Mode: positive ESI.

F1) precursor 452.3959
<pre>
{435.3665, 100} "C24H51O6+ loss of NH3"
{237.0833, 70}
{452.3950, 57} "precursor"
{195.0355, 53}
{354.3379, 40} "C22H44NO2+ loss of C2H10O4"
{239.1494, 27} "C10H23O6+"
{336.3251, 21} "C22H42NO+ loss of C2H12O5"
{319.2990, 18} "C22H39O+ loss of C2H15NO5"
{337.3098, 13} "C22H41O2+ loss of C2H13NO4"
{279.0935, 9}
{89.0613, 7}
{431.1123, 6}
{133.0839, 6}
{177.1104, 5}
{285.2799, 5}
{392.2945, 5}
{184.0738, 4}
</pre>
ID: Tentative composition C24H54NO6+. This scan alone may not settle the call. (p = 0.85). RT = 2.7 min

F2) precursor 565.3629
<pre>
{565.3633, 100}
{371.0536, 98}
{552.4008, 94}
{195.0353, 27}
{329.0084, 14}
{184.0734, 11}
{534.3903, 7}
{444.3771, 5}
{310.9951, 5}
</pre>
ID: The ion is C29H54N2NaO5S+. Another ion of the same compound would help confirm this. Some main peaks are unassigned, so the spectrum may be mixed. RT = 3.3 min

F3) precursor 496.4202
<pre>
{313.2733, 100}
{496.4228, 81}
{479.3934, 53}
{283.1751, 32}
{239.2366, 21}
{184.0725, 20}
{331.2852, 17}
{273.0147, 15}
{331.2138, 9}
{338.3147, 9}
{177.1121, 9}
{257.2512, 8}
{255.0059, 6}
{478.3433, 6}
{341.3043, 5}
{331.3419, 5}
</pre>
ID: The ion is C26H58NO7+. This scan alone may not settle the call. RT = 2.6 min

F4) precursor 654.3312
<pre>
{637.3064, 100} "C33H51O8P2+ loss of NH3"
{581.2438, 43} "C29H43O8P2+ loss of C4H11N"
{654.3339, 18} "precursor"
{525.1814, 11} "C25H35O8P2+ loss of C8H19N"
</pre>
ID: Tentatively CC(C)(C)c1ccc(OP2(=O)OCC3(CO2)COP(=O)(Oc2ccc(C(C)(C)C)cc2C(C)(C)C)OC3)c(C(C)(C)C)c1 (C33H50O8P2, [M+NH4]+). (p = 0.63). RT = 2.6 min.
Structure candidates for C33H50O8P2 [M+NH4]+, most likely first: CC(C)(C)c1ccc(OP2(=O)OCC3(CO2)COP(=O)(Oc2ccc(C(C)(C)C)cc2C(C)(C)C)OC3)c(C(C)(C)C)c1 0.63 | not listed 0.37

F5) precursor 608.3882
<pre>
{608.3910, 100} "precursor"
{510.3897, 70} "C26H57NO6P+ loss of C4H2O3"
{184.0730, 31} "C5H15NO4P+"
{467.3717, 19} "C28H51O5+ loss of C2H8NO4P"
{430.3911, 13} "C25H52NO4+ loss of C5H7O5P"
{510.2936, 12}
{341.3059, 9} "C21H41O3+"
{311.2932, 7} "C20H39O2+"
{548.3330, 6} "C27H51NO8P+ loss of C3H8O"
{449.2368, 6}
{449.3573, 4}
</pre>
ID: Tentative composition C30H59NO9P+. This scan alone may not settle the call. (p = 0.88). RT = 2.9 min

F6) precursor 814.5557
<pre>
{814.5560, 100} "precursor"
{796.5471, 12} "C44H79NO9P+ loss of H2O"
{184.0730, 12} "C5H15NO4P+"
{755.4747, 2}
{673.5034, 2}
{631.4819, 1}
{655.4942, 1}
{778.5243, 1}
{811.9802, 1}
{714.4736, 1} "C38H69NO9P+ loss of C6H12O"
</pre>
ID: Tentative composition C44H81NO10P+. (p = 0.83). RT = 3.7 min

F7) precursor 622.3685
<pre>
{184.0728, 100} "C5H15NO4P+"
{606.3795, 61}
{481.3508, 60} "C28H49O6+ loss of C2H8NO4P"
{412.3872, 29}
{599.4204, 27}
{413.2987, 17}
{413.3944, 17}
{453.3560, 16} "C27H49O5+ loss of C3H8NO5P"
{371.0583, 14}
{282.2790, 13} "C18H36NO+"
{606.4206, 10}
{465.3524, 9} "C28H50O3P+ loss of C2H7NO7"
{413.3221, 9}
{341.3066, 9} "C21H41O3+"
{523.3608, 7} "C30H51O7+ loss of H6NO3P"
{411.2996, 7}
{604.3606, 6} "C30H55NO9P+ loss of H2O"
{599.3641, 6}
</pre>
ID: Tentative composition C30H57NO10P+. (p = 0.76). RT = 2.7 min

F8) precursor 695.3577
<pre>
{695.3593, 100} "precursor"
{637.3065, 24} "C33H51O8P2+ loss of C2H6N2"
{581.2435, 16} "C29H43O8P2+ loss of C6H14N2"
{59.0633, 8}
{525.1804, 5} "C25H35O8P2+ loss of C10H22N2"
{654.3316, 2} "C33H54NO8P2+ loss of C2H3N"
{393.0864, 1}
{337.0247, 1}
</pre>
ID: Tentative composition C35H57N2O8P2+. Another ion of the same compound would help confirm this. (p = 0.73). RT = 2.6 min

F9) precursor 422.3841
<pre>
{319.2839, 100} "C18H39O4+ loss of C5H13NO"
{405.3586, 27} "C23H49O5+ loss of NH3"
{339.2914, 22}
{357.3021, 21}
{422.3824, 20} "precursor"
{151.0966, 20} "C6H15O4+"
{265.2546, 18}
{247.2409, 8}
{184.0717, 5}
{301.2758, 5}
{89.0610, 4}
{283.2611, 4}
</pre>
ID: Likely formula C23H48O5 ([M+NH4]+, ion C23H52NO5+). This scan alone may not settle the call. (p = 0.90). RT = 2.8 min

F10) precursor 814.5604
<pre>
{814.5579, 100} "precursor"
{678.4698, 29} "C35H69NO9P+ loss of C9H12O"
{184.0729, 24} "C5H15NO4P+"
{796.5472, 12} "C44H79NO9P+ loss of H2O"
{575.4189, 6}
{618.1754, 4}
{517.2591, 2} "C25H42O9P+"
{387.3028, 2} "C22H44O3P+"
{367.2845, 1} "C22H39O4+"
</pre>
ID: Tentative composition C44H81NO10P+. (p = 0.64). RT = 3.2 min

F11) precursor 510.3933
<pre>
{510.3904, 100} "precursor"
{430.3897, 71}
{311.2945, 62} "C20H39O2+ loss of C6H18NO4P"
{184.0728, 10} "C5H15NO4P+"
{449.2390, 6}
{104.1083, 4}
</pre>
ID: Tentative composition C26H57NO6P+. Likely class: Glycerophospholipids. (p = 0.53). RT = 2.9 min

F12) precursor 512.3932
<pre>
{494.3632, 100} "C29H50O6+•"
{421.3682, 36} "C27H49O3+ loss of C2H5NO3"
{322.3456, 35} "C22H44N+ loss of C7H10O6"
{299.2599, 30} "C18H35O3+"
{512.3975, 29} "precursor"
{336.3281, 23} "C22H42NO+ loss of C7H12O5"
{495.3694, 23}
{467.3646, 20}
{319.3026, 17}
{477.3523, 16}
{340.3604, 16}
{379.3578, 15} "C25H47O2+ loss of C4H7NO4"
{449.3621, 13} "C28H49O4+ loss of CH5NO2"
{476.3504, 13} "C29H48O5+•"
{341.3064, 13} "C21H41O3+ loss of C8H13NO3"
{363.3337, 6}
{257.2499, 6}
{361.3108, 6} "C24H41O2+ loss of C5H13NO4"
</pre>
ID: Tentative composition C29H54NO6+. (p = 0.81). RT = 3.8 min

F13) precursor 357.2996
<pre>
{265.2526, 100} "C18H33O+ loss of C3H8O3"
{339.2903, 98} "C21H39O3+ loss of H2O"
{357.2997, 87} "precursor"
{247.2429, 57} "C18H31+ loss of C3H10O4"
{283.2652, 15}
{149.1318, 12} "C11H17+"
{135.1155, 12}
{165.1644, 7} "C12H21+ loss of C9H20O4"
{163.1474, 7} "C12H19+ loss of C9H22O4"
{69.0714, 7}
{274.9753, 6}
{59.0626, 6}
{339.2650, 5}
{95.0876, 4}
{256.9632, 4}
{151.1500, 4}
</pre>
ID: Likely formula C21H40O4 ([M+H]+, ion C21H41O4+). This scan alone may not settle the call. (p = 0.92). RT = 2.8 min

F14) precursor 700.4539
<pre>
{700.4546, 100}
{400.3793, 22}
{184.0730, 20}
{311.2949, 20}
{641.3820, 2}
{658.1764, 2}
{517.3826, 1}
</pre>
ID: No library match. Tentative formulas, best first: C44H62NO6+ 0.16. RT = 3.1 min

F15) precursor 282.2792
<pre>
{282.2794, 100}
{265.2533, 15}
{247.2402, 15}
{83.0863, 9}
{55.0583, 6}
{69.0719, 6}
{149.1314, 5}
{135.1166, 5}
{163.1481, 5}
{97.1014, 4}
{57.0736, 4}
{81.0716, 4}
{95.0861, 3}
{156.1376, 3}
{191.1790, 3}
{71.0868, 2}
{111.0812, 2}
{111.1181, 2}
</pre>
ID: Likely formula C18H35NO ([M+H]+, ion C18H36NO+). RT = 2.7 min

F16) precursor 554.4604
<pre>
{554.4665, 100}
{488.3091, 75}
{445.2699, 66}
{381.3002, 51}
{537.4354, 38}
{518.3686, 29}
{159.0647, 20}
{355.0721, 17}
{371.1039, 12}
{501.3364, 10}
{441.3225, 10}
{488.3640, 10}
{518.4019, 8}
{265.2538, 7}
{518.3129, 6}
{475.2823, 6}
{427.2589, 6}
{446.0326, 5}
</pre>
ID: Tentative composition C29H64NO8+. This scan alone may not settle the call. Some main peaks are unassigned, so the spectrum may be mixed. RT = 2.9 min

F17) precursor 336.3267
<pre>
{336.3273, 100} "precursor"
{319.3000, 67} "C22H39O+ loss of NH3"
{301.2910, 27} "C22H37+ loss of H2O + NH3"
{81.0718, 11}
{55.0580, 10}
{69.0714, 9}
{95.0857, 9} "C7H11+"
{83.0862, 8} "C6H11+"
{135.1182, 8}
{151.1472, 6}
{147.1176, 6} "C11H15+ loss of C11H27NO"
{67.0570, 6}
{149.1306, 5}
{161.1337, 5}
{139.1154, 5}
{240.2321, 5} "C15H30NO+ loss of C7H12"
{97.1002, 5}
{263.2402, 5}
</pre>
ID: Tentative composition C22H42NO+. (p = 0.52). RT = 3.8 min

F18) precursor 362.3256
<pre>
{327.2910, 100} "C20H39O3+ loss of H2O + NH3"
{345.3009, 49} "C20H41O4+ loss of NH3"
{253.2535, 26} "C17H33O+ loss of C3H11NO3"
{271.2638, 6} "C17H35O2+ loss of C3H9NO2"
{362.3277, 5} "precursor"
{283.2635, 4} "C18H35O2+ loss of C2H9NO2"
</pre>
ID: Probably MG 17:0, C20H40O4, as [M+NH4]+. (p = 0.83). RT = 3.2 min

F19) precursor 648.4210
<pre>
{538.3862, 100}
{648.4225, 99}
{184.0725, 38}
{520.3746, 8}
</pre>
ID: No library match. Tentative formulas, best first: C33H63NO9P+ 0.47; C35H58N3O8+ 0.11. RT = 2.8 min

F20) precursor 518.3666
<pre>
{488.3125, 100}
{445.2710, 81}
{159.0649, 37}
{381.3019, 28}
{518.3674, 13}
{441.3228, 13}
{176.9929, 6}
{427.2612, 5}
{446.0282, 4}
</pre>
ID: The ion is C27H52NO8+. This scan alone may not settle the call. RT = 2.9 min

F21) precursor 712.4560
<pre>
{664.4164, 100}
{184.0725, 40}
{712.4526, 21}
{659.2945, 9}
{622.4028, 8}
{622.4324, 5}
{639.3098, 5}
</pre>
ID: Tentative composition C38H67NO9P+. This scan alone may not settle the call. RT = 2.7 min

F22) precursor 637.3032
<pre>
{637.3056, 100} "precursor"
{581.2429, 53} "C29H43O8P2+ loss of C4H8"
{525.1805, 16} "C25H35O8P2+ loss of C8H16"
{337.0239, 5} "C11H15O8P2+"
{393.0859, 5} "C15H23O8P2+"
{469.1171, 3} "C21H27O8P2+ loss of C12H24"
</pre>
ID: Tentative composition C33H51O8P2+. Another ion of the same compound would help confirm this. (p = 0.76). RT = 2.6 min

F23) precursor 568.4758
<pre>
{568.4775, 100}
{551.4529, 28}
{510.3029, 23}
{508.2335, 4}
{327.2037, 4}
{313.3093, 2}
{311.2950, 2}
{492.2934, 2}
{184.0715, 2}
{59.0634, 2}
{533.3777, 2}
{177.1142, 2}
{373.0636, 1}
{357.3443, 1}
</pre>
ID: Tentative composition C30H66NO8+. This scan alone may not settle the call. RT = 3.4 min

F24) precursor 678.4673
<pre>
{678.4706, 100} "precursor"
{575.4203, 50} "C34H57NO6+•"
{184.0730, 36} "C5H15NO4P+"
{517.2537, 17}
{387.3036, 15} "C22H44O3P+"
{367.2829, 12} "C22H39O4+"
{618.1783, 11}
{517.3699, 9}
{499.3559, 8} "C28H52O5P+ loss of C7H17NO4"
{310.2733, 5} "C19H36NO2+"
{269.0075, 3}
{575.3052, 3}
</pre>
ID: Tentatively the lipid PC 27:1;O (C35H68NO9P, [M+H]+). This scan alone may not settle the call. (p = 0.61). RT = 3.2 min

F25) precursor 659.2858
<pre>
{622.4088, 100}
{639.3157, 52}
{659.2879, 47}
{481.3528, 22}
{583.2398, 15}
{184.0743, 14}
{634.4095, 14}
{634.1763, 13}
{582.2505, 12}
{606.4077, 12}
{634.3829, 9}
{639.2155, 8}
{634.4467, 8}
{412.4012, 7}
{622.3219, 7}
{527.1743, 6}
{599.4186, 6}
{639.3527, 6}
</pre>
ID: Tentative composition C33H50NaO8P2+. Another ion of the same compound would help confirm this. Some main peaks are unassigned, so the spectrum may be mixed. RT = 2.7 min

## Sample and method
Sample origin: Rattus norvegicus
Preparation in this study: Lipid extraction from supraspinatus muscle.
Time: 60 days after surgery
Health: rotator cuff tear
Material: supraspinatus muscle
Setting: left shoulder
Title: Metabolomics Workbench ST000666 - GNPS - Rat Rotator Cuff Lipidomics
